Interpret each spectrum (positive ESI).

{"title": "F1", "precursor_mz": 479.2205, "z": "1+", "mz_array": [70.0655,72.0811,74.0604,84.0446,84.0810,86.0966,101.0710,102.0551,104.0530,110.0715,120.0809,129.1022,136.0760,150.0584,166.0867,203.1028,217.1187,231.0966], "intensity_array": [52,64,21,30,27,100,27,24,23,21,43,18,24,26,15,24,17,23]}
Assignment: Low-mass fragments fit 136.0760 C8H10NO+, 110.0715 C5H8N3+, 102.0551 C4H8NO2+, 101.0710 C4H9N2O+, 86.0966 C5H12N+, 84.0810 C5H10N+, 84.0446 C4H6NO+, 74.0604 C3H8NO+, 72.0811 C4H10N+, 70.0655 C4H8N+. Commonly read as 136.0760 (tyrosine immonium), 110.0715 (histidine immonium), 86.0966 (leucine or isoleucine immonium), though other structures fit. Candidate ion formulas, none certain: C24H35N2O6S+, score 0.48. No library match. Retention 1.6 min.

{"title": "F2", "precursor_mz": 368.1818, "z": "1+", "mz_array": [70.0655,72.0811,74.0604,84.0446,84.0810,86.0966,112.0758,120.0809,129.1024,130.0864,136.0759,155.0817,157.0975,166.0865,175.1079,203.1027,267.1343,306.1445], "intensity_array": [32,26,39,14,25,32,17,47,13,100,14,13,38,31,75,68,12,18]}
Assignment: [M+H]+ of C17H25N3O6; a weak lead is Thr-Thr-Phe, CC(O)C(N)C(=O)NC(C(=O)NC(Cc1ccccc1)C(=O)O)C(C)O or something close to it. Retention 1.6 min.
Structure candidates for C17H25N3O6 [M+H]+, most likely first: Thr-Thr-Phe, CC(O)C(N)C(=O)NC(C(=O)NC(Cc1ccccc1)C(=O)O)C(C)O: 68%; other: 32%
Annotated peaks: 70.0655: C4H8N+; 72.0811: C4H10N+; 74.0604: C3H8NO+; 84.0446: C4H6NO+; 84.0810: C5H10N+; 86.0966: C5H12N+; 112.0758: C6H10NO+; 130.0864: C6H12NO2+; 136.0759: C8H10NO+; 155.0817: C7H11N2O2+; 157.0975: C7H13N2O2+; 166.0865: C9H12NO2+; 175.1079: C7H15N2O3+; 203.1027: C8H15N2O4+; 267.1343: C13H19N2O4+; 306.1445: C15H20N3O4+ loss of C2H6O2

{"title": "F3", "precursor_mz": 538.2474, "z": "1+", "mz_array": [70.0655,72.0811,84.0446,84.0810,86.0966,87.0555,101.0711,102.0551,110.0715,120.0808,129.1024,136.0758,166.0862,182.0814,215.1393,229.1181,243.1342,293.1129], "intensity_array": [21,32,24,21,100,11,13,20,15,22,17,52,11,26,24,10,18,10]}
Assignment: Low-mass fragments fit 136.0758 C8H10NO+, 110.0715 C5H8N3+, 102.0551 C4H8NO2+, 101.0711 C4H9N2O+, 87.0555 C3H7N2O+, 86.0966 C5H12N+, 84.0810 C5H10N+, 84.0446 C4H6NO+, 72.0811 C4H10N+, 70.0655 C4H8N+. Commonly read as 136.0758 (tyrosine immonium), 110.0715 (histidine immonium), 86.0966 (leucine or isoleucine immonium), though other structures fit. No formula scored well. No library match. Retention 1.6 min.

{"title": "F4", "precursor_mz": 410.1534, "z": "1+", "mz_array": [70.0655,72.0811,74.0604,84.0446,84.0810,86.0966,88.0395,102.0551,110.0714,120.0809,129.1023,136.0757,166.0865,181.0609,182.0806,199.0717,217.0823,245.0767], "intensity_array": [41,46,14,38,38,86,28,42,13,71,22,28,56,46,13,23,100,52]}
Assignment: [M+H]+ of C18H23N3O8; a weak lead is Asp-Glu-Phe, NC(CC(=O)O)C(=O)NC(CCC(=O)O)C(=O)NC(Cc1ccccc1)C(=O)O or something close to it. Retention 1.7 min.
Structure candidates for C18H23N3O8 [M+H]+, most likely first: Asp-Glu-Phe, NC(CC(=O)O)C(=O)NC(CCC(=O)O)C(=O)NC(Cc1ccccc1)C(=O)O: 38%; Glu-Asp-Phe, NC(CCC(=O)O)C(=O)NC(CC(=O)O)C(=O)NC(Cc1ccccc1)C(=O)O: 12%; other: 50%
Annotated peaks: 70.0655: C4H8N+; 72.0811: C4H10N+; 74.0604: C3H8NO+; 84.0446: C4H6NO+; 84.0810: C5H10N+; 86.0966: C5H12N+; 88.0395: C3H6NO2+; 102.0551: C4H8NO2+; 110.0714: C5H8N3+; 136.0757: C8H10NO+; 166.0865: C9H12NO2+; 181.0609: C8H9N2O3+; 182.0806: C9H12NO3+; 199.0717: C8H11N2O4+; 217.0823: C8H13N2O5+; 245.0767: C9H13N2O6+

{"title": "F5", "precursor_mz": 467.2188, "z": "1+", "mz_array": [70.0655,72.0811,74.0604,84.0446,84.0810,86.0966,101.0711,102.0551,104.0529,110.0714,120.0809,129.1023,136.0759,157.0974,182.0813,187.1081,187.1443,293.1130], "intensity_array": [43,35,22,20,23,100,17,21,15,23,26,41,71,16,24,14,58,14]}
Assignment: Low-mass fragments fit 157.0974 C7H13N2O2+, 136.0759 C8H10NO+, 110.0714 C5H8N3+, 102.0551 C4H8NO2+, 101.0711 C4H9N2O+, 86.0966 C5H12N+, 84.0810 C5H10N+, 84.0446 C4H6NO+, 74.0604 C3H8NO+, 72.0811 C4H10N+, 70.0655 C4H8N+. Commonly read as 136.0759 (tyrosine immonium), 110.0714 (histidine immonium), 86.0966 (leucine or isoleucine immonium), though other structures fit. No formula scored well. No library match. Retention 1.7 min.

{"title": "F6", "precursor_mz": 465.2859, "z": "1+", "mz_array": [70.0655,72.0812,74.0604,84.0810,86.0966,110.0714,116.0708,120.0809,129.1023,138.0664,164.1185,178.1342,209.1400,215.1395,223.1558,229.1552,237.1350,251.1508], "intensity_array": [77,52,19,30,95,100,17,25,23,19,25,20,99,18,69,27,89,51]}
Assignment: Low-mass fragments fit 138.0664 C6H8N3O+, 116.0708 C5H10NO2+, 110.0714 C5H8N3+, 86.0966 C5H12N+, 84.0810 C5H10N+, 74.0604 C3H8NO+, 72.0812 C4H10N+, 70.0655 C4H8N+. Commonly read as 110.0714 (histidine immonium), 86.0966 (leucine or isoleucine immonium), 84.0810 (lysine or pipecolate immonium), though other structures fit. Candidate ion formulas, none certain: C27H37N4O3+, score 0.34. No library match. Retention 1.7 min.

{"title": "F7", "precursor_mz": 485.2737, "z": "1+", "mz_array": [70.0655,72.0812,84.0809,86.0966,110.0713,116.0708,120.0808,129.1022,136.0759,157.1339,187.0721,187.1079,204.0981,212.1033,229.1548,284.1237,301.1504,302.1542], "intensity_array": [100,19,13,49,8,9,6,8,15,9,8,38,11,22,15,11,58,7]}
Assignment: Low-mass fragments fit 157.1339 C8H17N2O+, 136.0759 C8H10NO+, 116.0708 C5H10NO2+, 110.0713 C5H8N3+, 86.0966 C5H12N+, 84.0809 C5H10N+, 72.0812 C4H10N+, 70.0655 C4H8N+. Commonly read as 86.0966 (leucine or isoleucine immonium), 70.0655 (proline immonium), though other structures fit. No formula scored well. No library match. Retention 1.7 min.

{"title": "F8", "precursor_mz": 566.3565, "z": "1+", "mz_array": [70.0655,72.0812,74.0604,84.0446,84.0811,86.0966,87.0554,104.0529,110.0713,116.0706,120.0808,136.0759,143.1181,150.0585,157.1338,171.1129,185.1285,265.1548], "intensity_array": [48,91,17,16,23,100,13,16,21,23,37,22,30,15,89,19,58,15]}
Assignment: Low-mass fragments fit 157.1338 C8H17N2O+, 143.1181 C7H15N2O+, 136.0759 C8H10NO+, 116.0706 C5H10NO2+, 110.0713 C5H8N3+, 87.0554 C3H7N2O+, 86.0966 C5H12N+, 84.0811 C5H10N+, 84.0446 C4H6NO+, 74.0604 C3H8NO+, 72.0812 C4H10N+, 70.0655 C4H8N+. Commonly read as 136.0759 (tyrosine immonium), 110.0713 (histidine immonium), 86.0966 (leucine or isoleucine immonium), though other structures fit. Candidate ion formulas, none certain: C28H48N5O7+, score 0.16. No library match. Retention 1.8 min.

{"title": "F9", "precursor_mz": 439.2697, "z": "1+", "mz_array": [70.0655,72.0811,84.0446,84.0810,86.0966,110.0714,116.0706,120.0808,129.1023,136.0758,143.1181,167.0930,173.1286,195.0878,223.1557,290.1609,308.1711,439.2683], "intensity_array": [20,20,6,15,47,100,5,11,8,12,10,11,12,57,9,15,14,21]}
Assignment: Low-mass fragments fit 173.1286 C8H17N2O2+, 143.1181 C7H15N2O+, 136.0758 C8H10NO+, 116.0706 C5H10NO2+, 110.0714 C5H8N3+, 86.0966 C5H12N+, 84.0810 C5H10N+, 84.0446 C4H6NO+, 72.0811 C4H10N+, 70.0655 C4H8N+. Commonly read as 110.0714 (histidine immonium), 86.0966 (leucine or isoleucine immonium), 70.0655 (proline immonium), though other structures fit. Candidate ion formulas, none certain: C25H35N4O3+, score 0.18. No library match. Retention 1.9 min.

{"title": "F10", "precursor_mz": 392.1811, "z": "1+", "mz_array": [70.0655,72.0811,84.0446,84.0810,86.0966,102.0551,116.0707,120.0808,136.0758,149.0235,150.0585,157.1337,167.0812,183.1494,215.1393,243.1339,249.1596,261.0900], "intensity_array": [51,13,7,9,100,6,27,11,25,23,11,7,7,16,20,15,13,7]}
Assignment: Best ion formula, uncertain: C19H26N3O6+. This ion alone may not settle the call. Retention 1.9 min.
Annotated peaks: 70.0655: C4H8N+; 72.0811: C4H10N+; 84.0446: C4H6NO+; 84.0810: C5H10N+; 86.0966: C5H12N+; 102.0551: C4H8NO2+; 116.0707: C5H10NO2+; 136.0758: C8H10NO+; 149.0235: C8H5O3+; 157.1337: C8H17N2O+; 167.0812: C8H11N2O2+; 183.1494: C10H19N2O+; 215.1393: C10H19N2O3+; 243.1339: C11H19N2O4+; 249.1596: C14H21N2O2+

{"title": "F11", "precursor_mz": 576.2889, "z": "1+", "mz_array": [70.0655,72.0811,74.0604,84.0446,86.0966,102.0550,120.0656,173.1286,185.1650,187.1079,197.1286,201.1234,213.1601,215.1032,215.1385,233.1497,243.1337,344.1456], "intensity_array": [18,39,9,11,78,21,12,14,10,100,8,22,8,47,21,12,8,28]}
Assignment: C24H42N5O11+; most likely C24H41N5O11 as [M+H]+. No structure assigned. Retention 1.9 min.
Structure candidates for C24H41N5O11 [M+H]+, most likely first: CC(C)CC(NC(=O)C(CCC(=O)O)NC(=O)C(NC(=O)C(N)CC(=O)O)C(C)C)C(=O)NC(C(=O)O)C(C)O (in silico): 11%; other: 89%
Annotated peaks: 70.0655: C4H8N+; 72.0811: C4H10N+; 74.0604: C3H8NO+; 84.0446: C4H6NO+; 86.0966: C5H12N+; 102.0550: C4H8NO2+; 173.1286: C8H17N2O2+; 185.1650: C10H21N2O+; 187.1079: C8H15N2O3+; 197.1286: C10H17N2O2+; 201.1234: C9H17N2O3+; 213.1601: C11H21N2O2+; 215.1032: C9H15N2O4+; 215.1385: C10H19N2O3+; 233.1497: C10H21N2O4+; 243.1337: C11H19N2O4+; 344.1456: C14H22N3O7+

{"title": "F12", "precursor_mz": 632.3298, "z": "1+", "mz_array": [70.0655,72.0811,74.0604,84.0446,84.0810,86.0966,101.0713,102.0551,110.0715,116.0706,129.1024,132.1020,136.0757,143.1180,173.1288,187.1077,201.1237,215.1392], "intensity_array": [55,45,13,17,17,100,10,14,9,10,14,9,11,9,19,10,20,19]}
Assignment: Low-mass fragments fit 173.1288 C8H17N2O2+, 143.1180 C7H15N2O+, 132.1020 C6H14NO2+, 116.0706 C5H10NO2+, 110.0715 C5H8N3+, 102.0551 C4H8NO2+, 101.0713 C4H9N2O+, 86.0966 C5H12N+, 84.0810 C5H10N+, 84.0446 C4H6NO+, 74.0604 C3H8NO+, 72.0811 C4H10N+, 70.0655 C4H8N+. Commonly read as 86.0966 (leucine or isoleucine immonium), 84.0810 (lysine or pipecolate immonium), 84.0446 (glutamate or glutamine fragment), though other structures fit. No formula scored well. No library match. Retention 2.0 min.

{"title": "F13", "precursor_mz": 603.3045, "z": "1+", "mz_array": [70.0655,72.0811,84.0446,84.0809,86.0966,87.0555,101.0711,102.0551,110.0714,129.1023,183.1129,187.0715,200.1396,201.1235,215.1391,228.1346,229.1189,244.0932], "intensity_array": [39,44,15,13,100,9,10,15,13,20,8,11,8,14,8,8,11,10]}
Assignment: Low-mass fragments fit 110.0714 C5H8N3+, 102.0551 C4H8NO2+, 101.0711 C4H9N2O+, 87.0555 C3H7N2O+, 86.0966 C5H12N+, 84.0809 C5H10N+, 84.0446 C4H6NO+, 72.0811 C4H10N+, 70.0655 C4H8N+. Commonly read as 86.0966 (leucine or isoleucine immonium), 70.0655 (proline immonium), though other structures fit. No formula scored well. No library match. Retention 2.0 min.

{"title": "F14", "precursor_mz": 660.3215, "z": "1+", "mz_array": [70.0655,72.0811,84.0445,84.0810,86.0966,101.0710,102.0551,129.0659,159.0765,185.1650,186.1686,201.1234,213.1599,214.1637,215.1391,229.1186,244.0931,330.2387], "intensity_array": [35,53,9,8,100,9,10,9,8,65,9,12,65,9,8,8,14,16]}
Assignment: C27H46N7O12+; most likely C27H45N7O12 as [M+H]+. No structure assigned. A better scan would help confirm this. Retention 2.0 min.
Annotated peaks: 70.0655: C4H8N+; 72.0811: C4H10N+; 84.0445: C4H6NO+; 84.0810: C5H10N+; 86.0966: C5H12N+; 101.0710: C4H9N2O+; 102.0551: C4H8NO2+; 129.0659: C5H9N2O2+; 159.0765: C6H11N2O3+; 185.1650: C10H21N2O+; 201.1234: C9H17N2O3+; 213.1599: C11H21N2O2+; 215.1391: C10H19N2O3+; 229.1186: C10H17N2O4+; 244.0931: C9H14N3O5+; 330.2387: C16H32N3O4+

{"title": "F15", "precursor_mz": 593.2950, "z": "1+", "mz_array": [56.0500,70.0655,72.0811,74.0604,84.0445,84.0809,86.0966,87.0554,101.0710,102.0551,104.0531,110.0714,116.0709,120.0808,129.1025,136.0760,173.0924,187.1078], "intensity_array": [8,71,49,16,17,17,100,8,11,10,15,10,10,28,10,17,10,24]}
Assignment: Low-mass fragments fit 173.0924 C7H13N2O3+, 136.0760 C8H10NO+, 116.0709 C5H10NO2+, 110.0714 C5H8N3+, 102.0551 C4H8NO2+, 101.0710 C4H9N2O+, 87.0554 C3H7N2O+, 86.0966 C5H12N+, 84.0809 C5H10N+, 84.0445 C4H6NO+, 74.0604 C3H8NO+, 72.0811 C4H10N+, 70.0655 C4H8N+, 56.0500 C3H6N+. Commonly read as 136.0760 (tyrosine immonium), 86.0966 (leucine or isoleucine immonium), 84.0809 (lysine or pipecolate immonium), though other structures fit. No formula scored well. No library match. Retention 2.1 min.

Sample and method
Source: Mus musculus
Acquired on: QExactive
Material: feces
Strain: DBA/2J
Time: 1 week
Title: Mouse Paroxetine administration
